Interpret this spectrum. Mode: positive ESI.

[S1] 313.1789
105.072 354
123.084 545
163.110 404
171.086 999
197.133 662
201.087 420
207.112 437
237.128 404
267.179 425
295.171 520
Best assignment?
No formula scored well. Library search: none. RT 752 s.

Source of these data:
Sample origin: Euphorbia abdelkuri
Instrument: Maxis II q-TOF
Preparation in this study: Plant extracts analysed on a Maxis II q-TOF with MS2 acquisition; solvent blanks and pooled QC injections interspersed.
Study: Various plant parts
MassIVE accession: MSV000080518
